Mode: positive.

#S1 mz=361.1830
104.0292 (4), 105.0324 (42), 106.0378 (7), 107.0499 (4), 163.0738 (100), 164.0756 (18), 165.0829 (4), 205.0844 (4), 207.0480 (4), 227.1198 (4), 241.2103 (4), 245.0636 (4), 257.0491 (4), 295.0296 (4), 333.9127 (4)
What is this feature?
C20H26NO5+; most likely C20H22O5 as [M+NH4]+. No structure assigned. What was isolated is the M+1 isotope of that ion. Confidence 0.72. RT 1.5 min.

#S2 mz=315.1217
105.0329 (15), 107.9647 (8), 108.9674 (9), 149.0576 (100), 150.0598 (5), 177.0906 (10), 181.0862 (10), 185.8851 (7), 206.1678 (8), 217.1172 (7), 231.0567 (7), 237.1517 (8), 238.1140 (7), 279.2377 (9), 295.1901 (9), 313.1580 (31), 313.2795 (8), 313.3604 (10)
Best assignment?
[M+H]+ of C18H18O5; best candidate, uncertain: Diethylene glycol dibenzoate, O=C(OCCOCCOC(=O)c1ccccc1)c1ccccc1. This scan alone may not settle the call. Confidence 0.68. RT 9.7 min.
Assigned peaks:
181.0862 = C10H13O3+
177.0906 = C11H13O2+
149.0576 = C9H9O2+
105.0329 = C7H5O+
Structure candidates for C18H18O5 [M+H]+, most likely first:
Diethylene glycol dibenzoate, O=C(OCCOCCOC(=O)c1ccccc1)c1ccccc1: 68%
not listed: 32%

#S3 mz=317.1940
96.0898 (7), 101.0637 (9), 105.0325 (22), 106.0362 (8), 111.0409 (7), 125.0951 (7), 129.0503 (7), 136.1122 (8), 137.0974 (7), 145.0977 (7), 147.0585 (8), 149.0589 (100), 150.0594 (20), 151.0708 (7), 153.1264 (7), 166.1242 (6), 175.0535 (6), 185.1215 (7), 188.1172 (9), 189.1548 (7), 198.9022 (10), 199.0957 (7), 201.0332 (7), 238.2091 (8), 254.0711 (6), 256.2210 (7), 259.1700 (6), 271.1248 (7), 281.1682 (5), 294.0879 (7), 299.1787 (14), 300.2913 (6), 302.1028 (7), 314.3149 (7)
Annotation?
C16H29O6+; most likely C16H28O6 as [M+H]+. No structure assigned. This scan alone may not settle the call. Confidence 0.85. RT 4.5 min.
Assigned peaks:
199.0957 = C10H15O4+
153.1264 = C10H17O+
149.0589 = C9H9O2+
125.0951 = C8H13O+
105.0325 = C7H5O+
Structure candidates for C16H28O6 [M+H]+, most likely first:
O=C(O)CCCCCCCCCOC(=O)CCCCC(=O)O (in silico): 11%
CCCCCCCC(CC(=O)O)OC(=O)CCCCC(=O)O (in silico): 3%
2-hydroxy-2-(5-hydroxynonan-5-yl)-1,3-dioxonane-4,9-dione, CCCCC(O)(CCCC)C1(O)OC(=O)CCCCC(=O)O1: 3%
not listed: 83%

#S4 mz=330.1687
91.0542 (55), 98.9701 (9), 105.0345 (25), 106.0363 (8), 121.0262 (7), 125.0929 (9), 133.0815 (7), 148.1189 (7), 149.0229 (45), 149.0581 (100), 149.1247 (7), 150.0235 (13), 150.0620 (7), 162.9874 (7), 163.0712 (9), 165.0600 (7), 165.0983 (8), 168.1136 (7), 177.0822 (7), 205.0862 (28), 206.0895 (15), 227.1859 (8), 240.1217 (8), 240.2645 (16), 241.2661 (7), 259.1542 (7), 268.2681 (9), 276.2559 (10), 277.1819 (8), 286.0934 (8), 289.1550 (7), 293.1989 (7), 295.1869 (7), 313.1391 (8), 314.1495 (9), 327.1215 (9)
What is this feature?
Ion formula probably C19H24NO4+. Confidence 0.66. RT 6.2 min.
Assigned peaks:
313.1391 = C19H21O4+ loss of NH3
240.1217 = C12H18NO4+ loss of C7H6
205.0862 = C12H13O3+
149.0581 = C9H9O2+
149.0229 = C8H5O3+
121.0262 = C7H5O2+
105.0345 = C7H5O+
91.0542 = C7H7+

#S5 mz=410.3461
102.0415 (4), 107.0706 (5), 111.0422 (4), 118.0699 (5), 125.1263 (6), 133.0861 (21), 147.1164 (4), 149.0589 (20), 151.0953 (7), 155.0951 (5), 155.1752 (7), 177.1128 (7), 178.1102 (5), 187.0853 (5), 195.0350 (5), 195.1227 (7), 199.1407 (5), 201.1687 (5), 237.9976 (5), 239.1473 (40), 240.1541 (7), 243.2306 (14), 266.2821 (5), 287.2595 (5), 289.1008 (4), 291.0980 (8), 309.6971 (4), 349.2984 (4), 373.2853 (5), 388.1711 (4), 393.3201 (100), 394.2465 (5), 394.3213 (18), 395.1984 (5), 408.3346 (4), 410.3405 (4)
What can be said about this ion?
C21H48NO6+; most likely C21H44O6 as [M+NH4]+. No structure assigned. Likely class: Organooxygen compounds. This scan alone may not settle the call. Confidence 0.86. RT 6.3 min.
Assigned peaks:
410.3405 = precursor
393.3201 = C21H45O6+ loss of NH3
266.2821 = C18H36N+
239.1473 = C10H23O6+
195.1227 = C8H19O5+
151.0953 = C6H15O4+
147.1164 = C11H15+
111.0422 = C6H7O2+
107.0706 = C4H11O3+
Structure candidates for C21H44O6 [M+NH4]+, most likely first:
2-[2-[2-[2-(2-undecoxyethoxy)ethoxy]ethoxy]ethoxy]ethanol, CCCCCCCCCCCOCCOCCOCCOCCOCCO: 37%
CC(C)CCCCCCCCOCCOCCOCCOCCOCCO: 8%
CCC(C)CCCCCCCOCCOCCOCCOCCOCCO: 5%
CCCCCCCC(C)CCOCCOCCOCCOCCOCCO: 3%
not listed: 47%

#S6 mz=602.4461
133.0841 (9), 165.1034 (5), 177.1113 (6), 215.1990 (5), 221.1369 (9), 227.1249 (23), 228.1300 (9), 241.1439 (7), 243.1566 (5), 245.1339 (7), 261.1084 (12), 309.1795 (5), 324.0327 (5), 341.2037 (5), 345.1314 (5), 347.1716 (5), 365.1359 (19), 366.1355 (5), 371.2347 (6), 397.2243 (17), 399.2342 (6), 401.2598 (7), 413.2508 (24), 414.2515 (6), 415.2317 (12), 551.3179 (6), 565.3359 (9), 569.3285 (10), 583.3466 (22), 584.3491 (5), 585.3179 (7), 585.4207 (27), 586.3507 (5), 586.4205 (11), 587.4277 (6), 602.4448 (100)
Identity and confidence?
Ion formula probably C36H60NO6+. Another ion of the same compound would help confirm this. RT 5.6 min.

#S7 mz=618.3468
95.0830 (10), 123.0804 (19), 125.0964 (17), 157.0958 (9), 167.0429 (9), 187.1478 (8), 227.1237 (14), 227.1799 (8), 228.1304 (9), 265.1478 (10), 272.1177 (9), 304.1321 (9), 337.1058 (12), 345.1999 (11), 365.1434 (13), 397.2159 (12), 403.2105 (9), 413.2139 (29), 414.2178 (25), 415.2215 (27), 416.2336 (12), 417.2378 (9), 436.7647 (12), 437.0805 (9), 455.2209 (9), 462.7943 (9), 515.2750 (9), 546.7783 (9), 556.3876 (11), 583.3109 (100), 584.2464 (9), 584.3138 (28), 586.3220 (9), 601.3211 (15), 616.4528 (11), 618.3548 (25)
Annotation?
Ion formula probably C30H52NO12+. Another ion of the same compound would help confirm this. Confidence 0.57. RT 5.1 min.
Assigned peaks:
601.3211 = C30H49O12+ loss of NH3
586.3220 = C29H48NO11+ loss of CH4O
583.3109 = C30H47O11+ loss of H2O + NH3
455.2209 = C23H35O9+
413.2139 = C21H33O8+
403.2105 = C16H35O11+
397.2159 = C21H33O7+
365.1434 = C15H25O10+
337.1058 = C20H17O5+
304.1321 = C20H18NO2+
227.1799 = C17H23+
187.1478 = C14H19+
125.0964 = C8H13O+
123.0804 = C8H11O+

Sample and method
Sample origin: Homo sapiens
Acquired on: maXis
Material: skin swab
Project: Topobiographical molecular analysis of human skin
